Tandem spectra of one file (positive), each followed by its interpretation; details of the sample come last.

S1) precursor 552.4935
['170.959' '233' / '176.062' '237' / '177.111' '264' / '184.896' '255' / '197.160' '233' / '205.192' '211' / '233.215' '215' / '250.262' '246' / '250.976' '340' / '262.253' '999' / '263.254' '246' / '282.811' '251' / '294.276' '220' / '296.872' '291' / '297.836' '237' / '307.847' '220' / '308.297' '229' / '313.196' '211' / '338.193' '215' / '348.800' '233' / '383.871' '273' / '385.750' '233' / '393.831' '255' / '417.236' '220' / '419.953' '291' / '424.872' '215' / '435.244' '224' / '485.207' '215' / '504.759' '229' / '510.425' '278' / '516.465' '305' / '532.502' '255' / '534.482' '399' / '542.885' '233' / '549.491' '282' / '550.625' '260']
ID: Best ion formula, uncertain: C34H66NO4+. This scan alone may not settle the call. Much of the strong signal is not assigned to this ion. Eluted at 9.6 min.

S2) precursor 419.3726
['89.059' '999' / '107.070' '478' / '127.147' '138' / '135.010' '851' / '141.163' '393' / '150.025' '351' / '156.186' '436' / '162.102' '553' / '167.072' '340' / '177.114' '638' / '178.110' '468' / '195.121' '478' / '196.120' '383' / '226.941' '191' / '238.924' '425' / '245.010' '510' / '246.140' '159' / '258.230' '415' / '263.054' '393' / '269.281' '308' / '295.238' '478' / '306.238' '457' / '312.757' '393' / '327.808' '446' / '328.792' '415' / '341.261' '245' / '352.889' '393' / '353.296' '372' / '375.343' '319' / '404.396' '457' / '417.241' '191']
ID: By mass alone: 141.163 C10H21+, 127.147 C9H19+, 107.070 C4H11O3+, 89.059 C4H9O2+. No formula scored well. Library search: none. Eluted at 8.3 min.

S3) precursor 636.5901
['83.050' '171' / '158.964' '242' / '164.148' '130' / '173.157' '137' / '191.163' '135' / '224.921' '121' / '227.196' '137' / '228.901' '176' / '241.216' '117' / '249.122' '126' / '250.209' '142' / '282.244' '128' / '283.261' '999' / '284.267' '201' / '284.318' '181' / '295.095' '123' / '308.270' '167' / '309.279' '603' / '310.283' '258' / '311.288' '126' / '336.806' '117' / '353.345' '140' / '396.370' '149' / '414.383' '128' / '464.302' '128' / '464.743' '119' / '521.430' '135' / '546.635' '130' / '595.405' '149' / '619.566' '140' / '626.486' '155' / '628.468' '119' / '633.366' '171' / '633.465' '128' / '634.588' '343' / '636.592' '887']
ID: Neutral losses: NH3 to 619.566. By mass alone: 83.050 C5H7O+. No formula scored well. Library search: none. Eluted at 9.2 min.

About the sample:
Organism or sample type: Homo sapiens
Instrument: maXis
Study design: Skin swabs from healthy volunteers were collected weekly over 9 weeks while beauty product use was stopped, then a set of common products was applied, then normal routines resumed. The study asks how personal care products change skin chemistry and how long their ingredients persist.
Time: week 9
Treatment: personal products resumed
Material: skin swab, Foot
Method: C18 positive ESI, maXis Q-TOF
Clinical group: healthy
Dataset: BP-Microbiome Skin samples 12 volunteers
